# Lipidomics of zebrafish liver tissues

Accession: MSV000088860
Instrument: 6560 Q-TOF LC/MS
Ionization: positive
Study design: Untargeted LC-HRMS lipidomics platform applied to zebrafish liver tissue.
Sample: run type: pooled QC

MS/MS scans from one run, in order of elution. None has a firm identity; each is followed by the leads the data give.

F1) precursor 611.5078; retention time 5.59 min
611.5071/100.00 precursor
327.2897/32.86 C20H39O3+
199.1108/11.45 C14H15O+
267.2075/8.07
172.0945/6.71
325.2702/6.06
203.1046/5.94
400.9853/5.62
303.2336/3.57 C20H31O2+
251.2035/2.65
Tentative composition C40H67O4+. Confidence 0.80.

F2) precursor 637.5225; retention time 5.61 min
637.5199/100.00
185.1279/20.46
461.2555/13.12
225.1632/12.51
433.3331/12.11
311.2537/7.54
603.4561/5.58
Tentative composition C42H69O4+. A better scan would help confirm this.

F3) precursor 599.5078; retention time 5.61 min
313.2736/100.00 C19H37O3+
599.5026/79.35 precursor
67.0540/48.36 C5H7+
95.0848/27.81 C7H11+
469.3818/23.36
105.0697/23.25 C8H9+
81.0706/22.92 C6H9+
91.0535/17.09 C7H7+
109.1002/16.97 C8H13+
83.0843/16.61
Tentative composition C39H67O4+. Confidence 0.68.

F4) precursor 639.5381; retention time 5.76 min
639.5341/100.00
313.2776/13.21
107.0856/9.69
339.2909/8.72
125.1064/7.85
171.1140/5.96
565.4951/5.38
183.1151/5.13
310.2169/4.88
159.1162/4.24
Low-mass fragments fit 159.1162 C12H15+, 107.0856 C8H11+. No confident formula. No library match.

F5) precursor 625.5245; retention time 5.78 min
625.5214/100.00 precursor
341.3061/24.44 C21H41O3+
81.0704/2.89 C6H9+
71.0864/2.59 C5H11+
355.0716/2.07
95.0870/1.98
339.2898/1.96 C21H39O3+
83.0849/1.80 C6H11+
342.3081/1.73
67.0557/1.59
Tentative composition C41H69O4+. A better scan would help confirm this. Confidence 0.73.

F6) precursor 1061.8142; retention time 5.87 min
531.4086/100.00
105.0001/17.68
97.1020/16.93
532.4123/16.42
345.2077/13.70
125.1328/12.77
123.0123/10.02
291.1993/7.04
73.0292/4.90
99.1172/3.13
Tentative composition C60H117O10S2+. Much of the strong signal is not assigned to this ion.

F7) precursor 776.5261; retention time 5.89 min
776.5190/100.00 precursor
184.0707/56.01
593.4567/43.82
717.4450/31.52 C39H67NaO8P+ (loss of C3H9N)
718.4470/13.83
186.0753/11.68
594.4433/10.81
740.3466/7.39
124.0749/6.32 C7H10NO+
604.5333/5.95
Tentative composition C42H76NNaO8P+. Confidence 0.85.

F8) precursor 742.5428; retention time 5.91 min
742.5405/100.00 precursor
184.0726/30.86 C5H15NO4P+
124.9977/3.94
619.4617/2.62
249.1682/1.98 C12H25O5+
699.3516/1.73
Tentative composition C41H77NO8P+. Confidence 0.89.

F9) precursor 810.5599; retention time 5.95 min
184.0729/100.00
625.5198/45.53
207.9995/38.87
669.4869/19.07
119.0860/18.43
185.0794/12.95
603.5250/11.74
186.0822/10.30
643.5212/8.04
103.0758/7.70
Low-mass fragments fit 119.0860 C9H11+, 103.0758 C5H11O2+. No confident formula. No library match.

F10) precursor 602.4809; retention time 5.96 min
95.0848/100.00 C7H11+
81.0693/65.62 C6H9+
135.1179/59.67
121.1032/53.76
335.2581/50.78 C21H35O3+
109.1017/46.04 C8H13+
167.1419/34.40 C11H19O+
93.0707/28.47 C7H9+
315.2270/26.22
165.0898/25.49 C10H13O2+
Tentative composition C37H64NO5+.

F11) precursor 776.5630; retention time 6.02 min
776.5590/100.00 precursor
184.0725/45.85 C5H15NO4P+
591.5370/3.80
536.3076/2.40
86.0940/2.31
565.0723/1.73
604.5265/1.69
695.2971/1.58
339.2818/1.15
651.5294/1.13
Tentative composition C45H79NO7P+. A better scan would help confirm this. Confidence 0.62.

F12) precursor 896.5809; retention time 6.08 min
896.5723/100.00 precursor
837.4994/30.79 C47H75NaO9P+ (loss of C3H9N)
86.0956/12.05 C5H12N+
713.5046/8.79
814.5311/7.01 C45H78NNaO8P+ (loss of C5H6O)
838.5062/5.75 C47H76NaO9P+•
691.5111/4.20
894.4542/2.21
Probably PC 42:8;O, C50H84NO9P, as [M+Na]+. Confidence 0.82.

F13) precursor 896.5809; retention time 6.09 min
896.5808/100.00 precursor
807.5619/5.65 C48H81NaO6P+ (loss of C2H3NO3)
837.4997/4.62 C47H75NaO9P+ (loss of C3H9N)
Probably PC 42:8;O, C50H84NO9P, as [M+Na]+. A better scan would help confirm this. Confidence 0.84.

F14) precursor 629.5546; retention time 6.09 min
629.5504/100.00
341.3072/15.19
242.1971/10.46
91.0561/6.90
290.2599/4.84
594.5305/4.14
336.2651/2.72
Tentative composition C41H73O4+. A better scan would help confirm this.

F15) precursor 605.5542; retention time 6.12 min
605.5517/100.00 precursor
71.0855/25.88 C5H11+
81.0705/24.84 C6H9+
95.0855/21.24 C7H11+
93.0714/20.09
97.0979/13.42
293.2831/9.05 C20H37O+
111.1155/8.10
121.0994/6.26
265.2531/5.41 C18H33O+
Tentative composition C39H73O4+. Class: Glycerolipids. Confidence 0.86.
